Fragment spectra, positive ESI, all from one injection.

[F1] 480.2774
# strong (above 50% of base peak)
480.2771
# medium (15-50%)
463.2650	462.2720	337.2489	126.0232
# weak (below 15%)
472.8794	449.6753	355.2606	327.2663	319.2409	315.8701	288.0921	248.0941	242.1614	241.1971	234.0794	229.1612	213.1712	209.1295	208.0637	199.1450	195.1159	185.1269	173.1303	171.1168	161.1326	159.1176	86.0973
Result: Tentative composition C26H42NO5S+. Possibly formed in the source. tR 304 s.

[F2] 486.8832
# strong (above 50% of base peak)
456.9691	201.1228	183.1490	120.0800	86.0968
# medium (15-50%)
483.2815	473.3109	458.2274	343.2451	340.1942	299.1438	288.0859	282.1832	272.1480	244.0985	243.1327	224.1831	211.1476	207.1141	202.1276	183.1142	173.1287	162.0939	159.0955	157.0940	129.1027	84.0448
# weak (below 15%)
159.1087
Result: Low-mass fragments fit 173.1287 C8H17N2O2+, 129.1027 C6H13N2O+, 86.0968 C5H12N+, 84.0448 C4H6NO+. tR 273 s.

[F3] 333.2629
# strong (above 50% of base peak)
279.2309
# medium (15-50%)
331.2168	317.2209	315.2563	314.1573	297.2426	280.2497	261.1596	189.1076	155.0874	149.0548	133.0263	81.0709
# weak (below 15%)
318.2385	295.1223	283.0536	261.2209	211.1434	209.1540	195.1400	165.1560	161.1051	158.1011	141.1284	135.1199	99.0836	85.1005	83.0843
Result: Precursor loses 2 H2O to 297.2426, 3 H2O to 279.2309. tR 365 s.

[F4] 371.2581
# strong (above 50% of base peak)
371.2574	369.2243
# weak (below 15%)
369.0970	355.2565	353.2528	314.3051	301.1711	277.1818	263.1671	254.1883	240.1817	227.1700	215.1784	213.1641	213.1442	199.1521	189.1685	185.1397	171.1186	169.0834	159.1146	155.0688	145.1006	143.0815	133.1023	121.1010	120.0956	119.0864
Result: Tentative composition C24H35O3+. tR 341 s.

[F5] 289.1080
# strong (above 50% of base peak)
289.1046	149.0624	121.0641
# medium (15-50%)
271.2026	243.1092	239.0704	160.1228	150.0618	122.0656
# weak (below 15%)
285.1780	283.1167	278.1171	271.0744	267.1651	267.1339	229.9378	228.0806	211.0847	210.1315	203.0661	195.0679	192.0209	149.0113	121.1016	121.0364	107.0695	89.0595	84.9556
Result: Low-mass fragments fit 121.1016 C9H13+, 89.0595 C4H9O2+. tR 346 s.

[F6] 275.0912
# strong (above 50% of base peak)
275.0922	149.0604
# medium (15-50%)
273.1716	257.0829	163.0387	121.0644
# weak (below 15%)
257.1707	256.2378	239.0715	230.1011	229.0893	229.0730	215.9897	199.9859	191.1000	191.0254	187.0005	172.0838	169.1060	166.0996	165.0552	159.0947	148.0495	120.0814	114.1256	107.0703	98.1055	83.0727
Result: Precursor loses 2 H2O to 239.0715. Low-mass fragments fit 120.0814 C8H10N+, 107.0703 C4H11O3+. tR 309 s.

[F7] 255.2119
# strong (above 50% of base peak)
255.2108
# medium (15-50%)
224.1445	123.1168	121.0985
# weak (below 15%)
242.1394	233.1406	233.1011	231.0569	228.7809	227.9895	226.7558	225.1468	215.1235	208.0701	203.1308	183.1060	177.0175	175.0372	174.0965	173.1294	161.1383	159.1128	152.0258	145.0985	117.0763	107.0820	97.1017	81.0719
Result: Tentative composition C19H27+. This ion alone may not settle the call. tR 326 s.

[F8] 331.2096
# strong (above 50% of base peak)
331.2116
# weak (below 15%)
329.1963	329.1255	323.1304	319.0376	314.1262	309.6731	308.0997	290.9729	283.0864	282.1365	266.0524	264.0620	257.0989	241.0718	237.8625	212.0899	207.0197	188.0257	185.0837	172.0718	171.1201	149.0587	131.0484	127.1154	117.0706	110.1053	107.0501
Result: Low-mass fragments fit 172.0718 C6H10N3O3+, 117.0706 C9H9+. tR 281 s.

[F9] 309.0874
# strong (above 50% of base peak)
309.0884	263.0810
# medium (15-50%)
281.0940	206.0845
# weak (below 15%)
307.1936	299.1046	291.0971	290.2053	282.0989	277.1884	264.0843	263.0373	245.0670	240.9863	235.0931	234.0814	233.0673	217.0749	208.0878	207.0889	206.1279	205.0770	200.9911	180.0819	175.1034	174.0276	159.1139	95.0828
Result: Ion formula C17H13N2O4+; adduct and structure open. tR 301 s.

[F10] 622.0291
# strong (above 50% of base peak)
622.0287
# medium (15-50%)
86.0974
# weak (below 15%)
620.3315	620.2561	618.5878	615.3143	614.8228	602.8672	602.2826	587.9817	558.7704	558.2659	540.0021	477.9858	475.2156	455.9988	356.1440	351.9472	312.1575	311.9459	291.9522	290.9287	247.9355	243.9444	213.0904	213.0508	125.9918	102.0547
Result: Low-mass fragments fit 102.0547 C4H8NO2+. tR 296 s.

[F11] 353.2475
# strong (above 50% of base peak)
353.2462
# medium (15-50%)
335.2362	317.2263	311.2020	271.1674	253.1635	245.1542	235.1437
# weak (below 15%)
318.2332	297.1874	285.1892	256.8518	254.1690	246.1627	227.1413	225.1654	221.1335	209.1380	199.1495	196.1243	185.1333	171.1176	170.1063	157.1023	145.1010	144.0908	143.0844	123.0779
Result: Precursor loses 2 H2O to 317.2263, C3H6 to 311.2020. Low-mass fragments fit 171.1176 C13H15+, 145.1010 C11H13+. tR 367 s.

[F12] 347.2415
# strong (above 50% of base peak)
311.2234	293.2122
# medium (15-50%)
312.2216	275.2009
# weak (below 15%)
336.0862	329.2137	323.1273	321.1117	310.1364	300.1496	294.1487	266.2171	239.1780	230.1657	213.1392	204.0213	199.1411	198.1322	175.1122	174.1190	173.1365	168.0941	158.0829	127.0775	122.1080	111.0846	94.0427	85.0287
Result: Low-mass fragments fit 85.0287 C4H5O2+. tR 342 s.

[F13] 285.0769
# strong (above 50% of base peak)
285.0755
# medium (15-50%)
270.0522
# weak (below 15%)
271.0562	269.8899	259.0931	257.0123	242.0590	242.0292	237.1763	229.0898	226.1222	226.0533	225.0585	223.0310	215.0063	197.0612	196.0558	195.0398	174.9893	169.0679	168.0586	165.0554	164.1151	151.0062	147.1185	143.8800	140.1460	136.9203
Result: Ion formula C16H13O5+; adduct and structure open. tR 297 s.

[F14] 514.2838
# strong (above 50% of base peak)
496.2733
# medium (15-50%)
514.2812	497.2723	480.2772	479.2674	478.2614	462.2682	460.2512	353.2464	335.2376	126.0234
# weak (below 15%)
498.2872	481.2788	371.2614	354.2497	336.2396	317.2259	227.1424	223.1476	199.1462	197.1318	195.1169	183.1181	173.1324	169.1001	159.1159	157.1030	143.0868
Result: Ion C26H44NO7S+, likely [M+H]+ of C26H43NO7S; structure open. tR 310 s.

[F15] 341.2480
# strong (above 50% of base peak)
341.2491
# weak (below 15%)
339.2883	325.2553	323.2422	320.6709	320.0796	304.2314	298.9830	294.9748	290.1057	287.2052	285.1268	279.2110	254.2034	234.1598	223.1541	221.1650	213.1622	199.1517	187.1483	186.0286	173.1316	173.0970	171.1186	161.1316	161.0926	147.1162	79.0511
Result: Ion formula C23H33O2+; adduct and structure open. tR 363 s.

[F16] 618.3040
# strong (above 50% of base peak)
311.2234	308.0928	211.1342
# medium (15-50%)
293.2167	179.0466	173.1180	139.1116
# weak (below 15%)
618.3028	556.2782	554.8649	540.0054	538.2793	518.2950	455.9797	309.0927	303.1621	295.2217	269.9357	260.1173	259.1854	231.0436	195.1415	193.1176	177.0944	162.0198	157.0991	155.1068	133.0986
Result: Low-mass fragments fit 173.1180 C9H17O3+, 155.1068 C9H15O2+. tR 344 s.

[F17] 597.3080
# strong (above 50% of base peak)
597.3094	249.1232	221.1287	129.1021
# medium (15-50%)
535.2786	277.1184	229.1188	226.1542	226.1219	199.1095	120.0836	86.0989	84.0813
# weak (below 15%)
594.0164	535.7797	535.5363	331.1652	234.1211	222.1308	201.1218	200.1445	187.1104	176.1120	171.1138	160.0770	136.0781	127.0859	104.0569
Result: Low-mass fragments fit 171.1138 C8H15N2O2+, 84.0813 C5H10N+. tR 279 s.

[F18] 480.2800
# strong (above 50% of base peak)
462.2668 [C26H40NO4S+ loss of H2O]
# medium (15-50%)
464.2848	463.2779 [C26H41NO4S+•]	337.2562 [C21H37OS+]	199.1483 [C15H19+]	126.0222 [C2H8NO3S+]
# weak (below 15%)
465.2769	338.2694 [C20H36NO3+]	319.2196	287.1974	262.1297	243.1753 [C17H23O+]	241.1602 [C17H21O+]	239.1425	239.1121	229.1589 [C16H21O+]	213.1622	209.1357 [C13H21S+]	208.0650 [C7H14NO4S+]	201.1669 [C12H25S+]	187.1515 [C11H23S+]	185.1342	173.1331 [C13H17+]	171.1195	170.0954	159.1155	149.1326 [C11H17+]	145.1043 [C8H17S+]
Result: Tentative composition C26H42NO5S+. A better scan would help confirm this. tR 334 s.

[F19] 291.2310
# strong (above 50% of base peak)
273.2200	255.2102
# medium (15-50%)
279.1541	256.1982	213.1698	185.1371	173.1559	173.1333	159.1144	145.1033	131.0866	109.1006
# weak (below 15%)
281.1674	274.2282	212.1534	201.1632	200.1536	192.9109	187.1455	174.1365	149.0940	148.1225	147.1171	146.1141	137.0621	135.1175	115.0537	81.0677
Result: Tentative composition C19H31O2+. This ion alone may not settle the call. tR 324 s.

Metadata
Organism: Mus musculus
Acquired on: Bruker impact HD (Q-TOF)
Preparation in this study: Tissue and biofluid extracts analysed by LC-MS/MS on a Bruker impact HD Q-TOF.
Run details: material: colon; treatment: saline (vehicle control); time: embryonic day 17.5
Title: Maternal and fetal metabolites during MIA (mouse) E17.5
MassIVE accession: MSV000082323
